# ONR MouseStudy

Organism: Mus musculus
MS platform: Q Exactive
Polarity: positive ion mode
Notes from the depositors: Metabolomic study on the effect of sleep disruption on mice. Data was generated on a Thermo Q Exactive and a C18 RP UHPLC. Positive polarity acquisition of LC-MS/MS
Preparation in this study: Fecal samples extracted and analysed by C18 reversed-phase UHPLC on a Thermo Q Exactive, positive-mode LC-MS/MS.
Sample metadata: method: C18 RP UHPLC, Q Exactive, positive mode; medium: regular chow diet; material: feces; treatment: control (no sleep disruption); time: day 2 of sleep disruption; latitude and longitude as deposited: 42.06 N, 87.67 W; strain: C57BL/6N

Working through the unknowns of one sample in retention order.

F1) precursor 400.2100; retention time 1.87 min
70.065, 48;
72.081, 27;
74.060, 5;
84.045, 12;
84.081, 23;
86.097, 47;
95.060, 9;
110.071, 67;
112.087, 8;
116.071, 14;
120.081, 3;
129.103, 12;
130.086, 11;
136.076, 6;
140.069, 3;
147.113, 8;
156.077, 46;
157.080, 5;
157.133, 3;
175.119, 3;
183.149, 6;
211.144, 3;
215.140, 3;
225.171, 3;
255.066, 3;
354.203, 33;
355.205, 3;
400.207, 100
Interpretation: Tentative composition C18H30N3O7+. Another ion of the same compound would help confirm this.
Peak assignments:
  m/z 70.065 C4H8N+
  m/z 72.081 C4H10N+
  m/z 74.060 C3H8NO+
  m/z 84.045 C4H6NO+
  m/z 84.081 C5H10N+
  m/z 86.097 C5H12N+
  m/z 95.060 C5H7N2+
  m/z 110.071 C5H8N3+
  m/z 112.087 C5H10N3+
  m/z 116.071 C5H10NO2+
  m/z 120.081 C8H10N+
  m/z 129.103 C6H13N2O+
  m/z 130.086 C6H12NO2+
  m/z 136.076 C8H10NO+
  m/z 147.113 C6H15N2O2+
  m/z 156.077 C6H10N3O2+
  m/z 183.149 C10H19N2O+
  m/z 215.140 C10H19N2O3+
  m/z 354.203 C17H28N3O5+ loss of CH2O2
  m/z 400.207 precursor

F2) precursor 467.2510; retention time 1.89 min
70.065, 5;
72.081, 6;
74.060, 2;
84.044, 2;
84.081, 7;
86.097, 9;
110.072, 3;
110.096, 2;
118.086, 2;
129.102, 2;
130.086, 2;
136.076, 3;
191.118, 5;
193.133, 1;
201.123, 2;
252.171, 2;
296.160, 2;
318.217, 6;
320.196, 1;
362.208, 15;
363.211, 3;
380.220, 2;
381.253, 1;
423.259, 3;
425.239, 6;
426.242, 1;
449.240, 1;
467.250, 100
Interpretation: Tentative composition C22H35N4O7+.
Peak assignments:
  m/z 70.065 C4H8N+
  m/z 72.081 C4H10N+
  m/z 74.060 C3H8NO+
  m/z 84.044 C4H6NO+
  m/z 84.081 C5H10N+
  m/z 86.097 C5H12N+
  m/z 110.072 C5H8N3+
  m/z 110.096 C7H12N+
  m/z 118.086 C5H12NO2+
  m/z 129.102 C6H13N2O+
  m/z 130.086 C6H12NO2+
  m/z 136.076 C8H10NO+
  m/z 191.118 C11H15N2O+
  m/z 193.133 C11H17N2O+
  m/z 201.123 C9H17N2O3+
  m/z 252.171 C13H22N3O2+
  m/z 296.160 C14H22N3O4+
  m/z 318.217 C18H28N3O2+
  m/z 320.196 C17H26N3O3+
  m/z 362.208 C19H28N3O4+
  m/z 380.220 C19H30N3O5+ loss of C3H5NO2
  m/z 381.253 C19H33N4O4+ loss of C3H2O3
  m/z 423.259 C21H35N4O5+ loss of CO2
  m/z 425.239 C20H33N4O6+ loss of C2H2O
  m/z 449.240 C22H33N4O6+ loss of H2O
  m/z 467.250 precursor

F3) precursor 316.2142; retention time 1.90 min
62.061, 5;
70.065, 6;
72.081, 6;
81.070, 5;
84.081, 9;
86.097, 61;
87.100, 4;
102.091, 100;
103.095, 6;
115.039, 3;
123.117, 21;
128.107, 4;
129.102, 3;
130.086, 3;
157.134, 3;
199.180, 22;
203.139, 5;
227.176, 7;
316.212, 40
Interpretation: Tentative composition C16H30NO5+. A better scan would help confirm this.
Peak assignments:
  m/z 62.061 C2H8NO+
  m/z 70.065 C4H8N+
  m/z 72.081 C4H10N+
  m/z 81.070 C6H9+
  m/z 84.081 C5H10N+
  m/z 86.097 C5H12N+
  m/z 102.091 C5H12NO+
  m/z 123.117 C9H15+
  m/z 128.107 C7H14NO+
  m/z 316.212 precursor

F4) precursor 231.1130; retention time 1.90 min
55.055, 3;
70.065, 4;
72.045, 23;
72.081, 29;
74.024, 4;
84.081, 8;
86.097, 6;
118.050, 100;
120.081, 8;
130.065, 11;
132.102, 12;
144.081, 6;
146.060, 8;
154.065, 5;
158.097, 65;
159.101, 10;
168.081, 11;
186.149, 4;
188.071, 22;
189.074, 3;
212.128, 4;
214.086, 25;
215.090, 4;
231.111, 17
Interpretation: [M+H]+ of C13H14N2O2; best candidate, uncertain: Tetrahydroharman-3-carboxylic acid, CC1NC(C(=O)O)Cc2c1[nH]c1ccccc21.
Ranked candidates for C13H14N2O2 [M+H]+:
  Tetrahydroharman-3-carboxylic acid, CC1NC(C(=O)O)Cc2c1[nH]c1ccccc21 (0.53)
  something else (0.47)
Peak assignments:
  m/z 70.065 C4H8N+
  m/z 72.045 C3H6NO+
  m/z 72.081 C4H10N+
  m/z 84.081 C5H10N+
  m/z 120.081 C8H10N+
  m/z 130.065 C9H8N+
  m/z 144.081 C10H10N+ loss of C3H5NO2
  m/z 146.060 C9H8NO+ loss of C4H7NO
  m/z 154.065 C11H8N+ loss of C2H7NO2
  m/z 158.097 C11H12N+ loss of C2H3NO2
  m/z 168.081 C12H10N+ loss of CH5NO2
  m/z 188.071 C11H10NO2+ loss of C2H5N
  m/z 214.086 C13H12NO2+ loss of NH3
  m/z 231.111 precursor

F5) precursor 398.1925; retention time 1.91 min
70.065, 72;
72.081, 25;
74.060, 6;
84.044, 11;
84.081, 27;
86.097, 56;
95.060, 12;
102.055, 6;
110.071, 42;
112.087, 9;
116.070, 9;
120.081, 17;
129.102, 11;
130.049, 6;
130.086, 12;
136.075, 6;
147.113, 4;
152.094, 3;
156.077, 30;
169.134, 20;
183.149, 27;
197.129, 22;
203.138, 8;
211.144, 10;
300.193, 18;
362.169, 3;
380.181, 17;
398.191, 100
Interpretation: Tentative composition C18H28N3O7+.
Peak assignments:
  m/z 70.065 C4H8N+
  m/z 72.081 C4H10N+
  m/z 74.060 C3H8NO+
  m/z 84.044 C4H6NO+
  m/z 84.081 C5H10N+
  m/z 86.097 C5H12N+
  m/z 95.060 C5H7N2+
  m/z 102.055 C4H8NO2+
  m/z 110.071 C5H8N3+
  m/z 112.087 C5H10N3+
  m/z 116.070 C5H10NO2+
  m/z 120.081 C8H10N+
  m/z 129.102 C6H13N2O+
  m/z 130.049 C5H8NO3+
  m/z 130.086 C6H12NO2+
  m/z 136.075 C8H10NO+
  m/z 147.113 C6H15N2O2+
  m/z 156.077 C6H10N3O2+
  m/z 169.134 C9H17N2O+
  m/z 183.149 C10H19N2O+
  m/z 197.129 C10H17N2O2+
  m/z 203.138 C9H19N2O3+
  m/z 211.144 C11H19N2O2+
  m/z 300.193 C14H26N3O4+ loss of C4H2O3
  m/z 362.169 C18H24N3O5+ loss of 2 H2O
  m/z 380.181 C18H26N3O6+ loss of H2O
  m/z 398.191 precursor

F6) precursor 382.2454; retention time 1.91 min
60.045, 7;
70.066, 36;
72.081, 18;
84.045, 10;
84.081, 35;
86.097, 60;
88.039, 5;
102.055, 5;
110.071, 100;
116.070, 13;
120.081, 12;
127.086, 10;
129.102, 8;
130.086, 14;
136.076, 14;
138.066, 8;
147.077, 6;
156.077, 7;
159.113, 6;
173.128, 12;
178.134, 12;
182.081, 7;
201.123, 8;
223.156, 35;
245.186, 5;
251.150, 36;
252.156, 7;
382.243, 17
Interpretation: Tentatively CCC(C)C(NC(=O)C(Cc1cnc[nH]1)NC(=O)C(N)CC(C)C)C(=O)O or a related isomer (C18H31N5O4, [M+H]+). Class: Polypeptides.
Peak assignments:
  m/z 60.045 C2H6NO+
  m/z 70.066 C4H8N+
  m/z 72.081 C4H10N+
  m/z 84.045 C4H6NO+
  m/z 84.081 C5H10N+
  m/z 86.097 C5H12N+
  m/z 88.039 C3H6NO2+
  m/z 102.055 C4H8NO2+
  m/z 110.071 C5H8N3+
  m/z 116.070 C5H10NO2+
  m/z 120.081 C8H10N+
  m/z 127.086 C6H11N2O+
  m/z 129.102 C6H13N2O+
  m/z 130.086 C6H12NO2+
  m/z 136.076 C8H10NO+
  m/z 138.066 C6H8N3O+
  m/z 147.077 C5H11N2O3+
  m/z 156.077 C6H10N3O2+
  m/z 159.113 C7H15N2O2+
  m/z 173.128 C8H17N2O2+
  m/z 178.134 C10H16N3+
  m/z 182.081 C9H12NO3+
  m/z 201.123 C9H17N2O3+
  m/z 223.156 C11H19N4O+
  m/z 245.186 C12H25N2O3+
  m/z 251.150 C12H19N4O2+
  m/z 382.243 precursor

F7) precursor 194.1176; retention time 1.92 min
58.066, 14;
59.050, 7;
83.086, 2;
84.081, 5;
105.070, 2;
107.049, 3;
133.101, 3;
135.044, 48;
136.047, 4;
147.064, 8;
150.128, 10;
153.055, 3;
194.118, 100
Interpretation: Ion C11H16NO2+, likely [M+H]+ of C11H15NO2; structure open.
Peak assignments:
  m/z 58.066 C3H8N+
  m/z 59.050 C3H7O+
  m/z 84.081 C5H10N+
  m/z 105.070 C8H9+ loss of C3H7NO2
  m/z 107.049 C7H7O+ loss of C4H9NO
  m/z 133.101 C10H13+ loss of CH3NO2
  m/z 135.044 C8H7O2+ loss of C3H9N
  m/z 150.128 C10H16N+ loss of CO2
  m/z 194.118 precursor

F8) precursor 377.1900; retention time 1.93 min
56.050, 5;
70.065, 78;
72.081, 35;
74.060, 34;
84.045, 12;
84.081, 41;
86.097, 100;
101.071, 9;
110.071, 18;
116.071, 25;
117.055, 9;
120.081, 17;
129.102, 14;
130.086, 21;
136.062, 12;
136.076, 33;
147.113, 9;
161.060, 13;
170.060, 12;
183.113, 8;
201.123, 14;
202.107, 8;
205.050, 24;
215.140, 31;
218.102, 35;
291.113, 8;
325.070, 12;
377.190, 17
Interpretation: Neutral losses: C6H10O5 to 215.140. By mass alone: 120.081 C8H10N+, 117.055 C5H9O3+, 116.071 C5H10NO2+, 101.071 C4H9N2O+, 86.097 C5H12N+, 84.081 C5H10N+, 84.045 C4H6NO+, 74.060 C3H8NO+, 72.081 C4H10N+, 70.065 C4H8N+, 56.050 C3H6N+. No confident formula. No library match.

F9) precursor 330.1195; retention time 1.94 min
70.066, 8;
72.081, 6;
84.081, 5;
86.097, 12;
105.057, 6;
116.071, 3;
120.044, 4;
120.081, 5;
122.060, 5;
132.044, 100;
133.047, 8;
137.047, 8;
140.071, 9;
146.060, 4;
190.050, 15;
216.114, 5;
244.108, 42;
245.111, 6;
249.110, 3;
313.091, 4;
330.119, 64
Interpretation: By mass alone: 120.081 C8H10N+, 86.097 C5H12N+, 84.081 C5H10N+, 72.081 C4H10N+, 70.066 C4H8N+. No confident formula. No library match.

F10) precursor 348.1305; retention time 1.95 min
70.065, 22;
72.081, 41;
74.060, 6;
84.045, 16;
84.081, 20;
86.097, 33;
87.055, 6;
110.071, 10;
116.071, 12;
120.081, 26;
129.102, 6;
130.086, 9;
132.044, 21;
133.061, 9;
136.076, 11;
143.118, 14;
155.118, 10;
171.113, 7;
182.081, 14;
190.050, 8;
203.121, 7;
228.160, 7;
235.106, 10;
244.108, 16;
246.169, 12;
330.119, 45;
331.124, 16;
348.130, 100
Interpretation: Neutral losses: H2O to 330.119. Ranked ion formulas (unconfirmed): C15H18N5O5+ (score 0.65, explains 91%). If right, neutral C15H17N5O5, [M+H]+. If C15H18N5O5+: assigned ions: 330.119 C15H16N5O4+, 244.108 C13H14N3O2+, 190.050 C10H8NO3+, 182.081 C9H12NO3+, 136.076 C8H10NO+, 133.061 C4H9N2O3+, 132.044 C8H6NO+, 130.086 C6H12NO2+, 129.102 C6H13N2O+, 120.081 C8H10N+, 116.071 C5H10NO2+, 110.071 C5H8N3+, 87.055 C3H7N2O+, 86.097 C5H12N+, 84.081 C5H10N+, 84.045 C4H6NO+, 74.060 C3H8NO+, 72.081 C4H10N+, 70.065 C4H8N+. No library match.

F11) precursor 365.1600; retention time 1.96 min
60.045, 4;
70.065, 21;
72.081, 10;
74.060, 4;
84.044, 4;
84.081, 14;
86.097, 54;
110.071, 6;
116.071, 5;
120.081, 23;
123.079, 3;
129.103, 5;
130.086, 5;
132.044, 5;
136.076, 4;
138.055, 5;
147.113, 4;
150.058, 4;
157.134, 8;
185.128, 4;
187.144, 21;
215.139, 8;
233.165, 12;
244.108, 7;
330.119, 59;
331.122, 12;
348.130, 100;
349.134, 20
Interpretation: By mass alone: 120.081 C8H10N+, 86.097 C5H12N+, 84.081 C5H10N+, 72.081 C4H10N+, 70.065 C4H8N+. Ranked ion formulas (unconfirmed): C18H22N4NaO3+ (score 0.13, explains 90%). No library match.

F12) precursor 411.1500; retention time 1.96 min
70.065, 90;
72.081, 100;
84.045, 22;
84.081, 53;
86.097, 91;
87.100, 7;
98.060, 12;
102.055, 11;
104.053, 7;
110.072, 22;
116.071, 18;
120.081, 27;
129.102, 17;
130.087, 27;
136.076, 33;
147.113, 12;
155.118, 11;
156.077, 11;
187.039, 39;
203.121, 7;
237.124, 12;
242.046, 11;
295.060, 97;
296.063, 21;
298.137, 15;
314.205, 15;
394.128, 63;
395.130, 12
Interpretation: By mass alone: 120.081 C8H10N+, 116.071 C5H10NO2+, 102.055 C4H8NO2+, 86.097 C5H12N+, 84.081 C5H10N+, 84.045 C4H6NO+, 72.081 C4H10N+, 70.065 C4H8N+. No confident formula. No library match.

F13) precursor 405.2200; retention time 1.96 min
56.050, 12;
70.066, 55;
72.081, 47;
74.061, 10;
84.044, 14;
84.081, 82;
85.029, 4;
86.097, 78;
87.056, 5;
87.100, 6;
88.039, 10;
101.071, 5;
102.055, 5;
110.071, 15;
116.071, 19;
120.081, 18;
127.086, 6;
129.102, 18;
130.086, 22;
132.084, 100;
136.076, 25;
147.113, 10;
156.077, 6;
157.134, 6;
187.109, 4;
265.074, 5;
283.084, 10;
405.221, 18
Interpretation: By mass alone: 120.081 C8H10N+, 116.071 C5H10NO2+, 102.055 C4H8NO2+, 88.039 C3H6NO2+, 86.097 C5H12N+, 84.081 C5H10N+, 84.044 C4H6NO+, 74.061 C3H8NO+, 72.081 C4H10N+, 70.066 C4H8N+, 56.050 C3H6N+. Ranked ion formulas (unconfirmed): C22H33N2O3S+ (score 0.23, explains 93%). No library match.

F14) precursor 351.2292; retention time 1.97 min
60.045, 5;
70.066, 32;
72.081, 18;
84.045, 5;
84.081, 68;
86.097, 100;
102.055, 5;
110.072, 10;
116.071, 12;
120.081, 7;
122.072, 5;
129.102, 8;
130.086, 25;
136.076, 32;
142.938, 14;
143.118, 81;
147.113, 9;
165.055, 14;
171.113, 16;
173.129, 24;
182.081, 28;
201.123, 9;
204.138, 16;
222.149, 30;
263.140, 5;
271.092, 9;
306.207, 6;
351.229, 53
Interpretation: By mass alone: 120.081 C8H10N+, 116.071 C5H10NO2+, 86.097 C5H12N+, 84.081 C5H10N+, 84.045 C4H6NO+, 72.081 C4H10N+, 70.066 C4H8N+, 60.045 C2H6NO+. Ranked ion formulas (unconfirmed): C19H31N2O4+ (score 0.13, explains 93%). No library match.

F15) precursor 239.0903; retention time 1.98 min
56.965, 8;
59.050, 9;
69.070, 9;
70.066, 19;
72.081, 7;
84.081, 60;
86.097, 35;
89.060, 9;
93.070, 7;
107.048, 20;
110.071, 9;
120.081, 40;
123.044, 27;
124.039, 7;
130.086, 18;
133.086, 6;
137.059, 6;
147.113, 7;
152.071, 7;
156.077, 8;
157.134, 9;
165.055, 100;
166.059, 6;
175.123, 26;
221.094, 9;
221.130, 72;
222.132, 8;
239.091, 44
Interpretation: Neutral losses: C5H8O4 to 107.048. By mass alone: 120.081 C8H10N+, 93.070 C7H9+, 89.060 C4H9O2+, 86.097 C5H12N+, 84.081 C5H10N+, 72.081 C4H10N+, 70.066 C4H8N+, 69.070 C5H9+, 59.050 C3H7O+. No confident formula. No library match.

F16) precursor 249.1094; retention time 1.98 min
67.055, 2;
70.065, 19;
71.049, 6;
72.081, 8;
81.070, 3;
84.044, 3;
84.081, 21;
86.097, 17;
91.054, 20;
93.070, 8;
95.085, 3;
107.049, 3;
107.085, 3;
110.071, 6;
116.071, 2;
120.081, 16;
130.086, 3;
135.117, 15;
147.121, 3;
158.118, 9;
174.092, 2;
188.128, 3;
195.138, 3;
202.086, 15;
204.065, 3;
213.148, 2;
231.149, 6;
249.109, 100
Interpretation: By mass alone: 135.117 C10H15+, 120.081 C8H10N+, 116.071 C5H10NO2+, 107.085 C8H11+, 95.085 C7H11+, 93.070 C7H9+, 91.054 C7H7+, 86.097 C5H12N+, 84.081 C5H10N+, 84.044 C4H6NO+, 81.070 C6H9+, 72.081 C4H10N+, 70.065 C4H8N+, 67.055 C5H7+. No confident formula. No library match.

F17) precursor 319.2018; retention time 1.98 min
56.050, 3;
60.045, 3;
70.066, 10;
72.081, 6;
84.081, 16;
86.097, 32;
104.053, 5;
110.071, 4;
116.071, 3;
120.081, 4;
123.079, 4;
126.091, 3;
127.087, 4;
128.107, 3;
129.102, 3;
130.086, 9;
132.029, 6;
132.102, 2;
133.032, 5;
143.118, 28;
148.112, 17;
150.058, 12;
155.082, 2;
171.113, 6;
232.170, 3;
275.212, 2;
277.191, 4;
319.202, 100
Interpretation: Neutral losses: C2H2O to 277.191. Ranked ion formulas (unconfirmed): C18H27N2O3+ (score 0.85, explains 81%). If right, neutral C18H26N2O3, [M+H]+. If C18H27N2O3+: fragments: 277.191 C16H25N2O2+, 275.212 C17H27N2O+, 232.170 C15H22NO+, 171.113 C8H15N2O2+, 155.082 C7H11N2O2+, 148.112 C10H14N+, 143.118 C7H15N2O+, 132.102 C6H14NO2+, 130.086 C6H12NO2+, 129.102 C6H13N2O+, 128.107 C7H14NO+, 127.087 C6H11N2O+, 126.091 C7H12NO+, 123.079 C8H11O+, 120.081 C8H10N+, 116.071 C5H10NO2+, 86.097 C5H12N+, 84.081 C5H10N+, 72.081 C4H10N+, 70.066 C4H8N+, 60.045 C2H6NO+, 56.050 C3H6N+. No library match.

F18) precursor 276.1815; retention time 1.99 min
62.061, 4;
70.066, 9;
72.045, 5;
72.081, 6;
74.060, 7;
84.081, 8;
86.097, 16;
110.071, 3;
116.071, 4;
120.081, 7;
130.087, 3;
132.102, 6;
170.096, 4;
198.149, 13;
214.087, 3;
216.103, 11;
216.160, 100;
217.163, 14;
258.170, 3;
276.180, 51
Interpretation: Ion C13H26NO5+, likely [M+H]+ of C13H25NO5; structure open.
Peak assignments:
  m/z 70.066 C4H8N+
  m/z 72.045 C3H6NO+
  m/z 72.081 C4H10N+
  m/z 74.060 C3H8NO+
  m/z 84.081 C5H10N+
  m/z 86.097 C5H12N+
  m/z 120.081 C8H10N+
  m/z 132.102 C6H14NO2+
  m/z 198.149 C11H20NO2+ loss of C2H6O3
  m/z 216.160 C11H22NO3+ loss of C2H4O2
  m/z 276.180 precursor

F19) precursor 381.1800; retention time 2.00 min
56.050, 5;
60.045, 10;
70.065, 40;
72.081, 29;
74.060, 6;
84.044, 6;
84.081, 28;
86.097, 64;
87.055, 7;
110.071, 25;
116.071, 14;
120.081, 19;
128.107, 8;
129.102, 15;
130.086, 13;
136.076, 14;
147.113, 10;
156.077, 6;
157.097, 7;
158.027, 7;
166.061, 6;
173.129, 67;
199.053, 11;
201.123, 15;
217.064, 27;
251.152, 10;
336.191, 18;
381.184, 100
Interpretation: Ranked ion formulas (unconfirmed): C22H25N2O4+ (score 0.60, explains 95%). If right, neutral C22H24N2O4, [M+H]+. If C22H25N2O4+: fragments: 217.064 C16H9O+, 201.123 C9H17N2O3+, 173.129 C8H17N2O2+, 157.097 C7H13N2O2+, 147.113 C6H15N2O2+, 136.076 C8H10NO+, 130.086 C6H12NO2+, 129.102 C6H13N2O+, 128.107 C7H14NO+, 120.081 C8H10N+, 116.071 C5H10NO2+, 87.055 C3H7N2O+, 86.097 C5H12N+, 84.081 C5H10N+, 84.044 C4H6NO+, 74.060 C3H8NO+, 72.081 C4H10N+, 70.065 C4H8N+, 60.045 C2H6NO+, 56.050 C3H6N+. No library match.
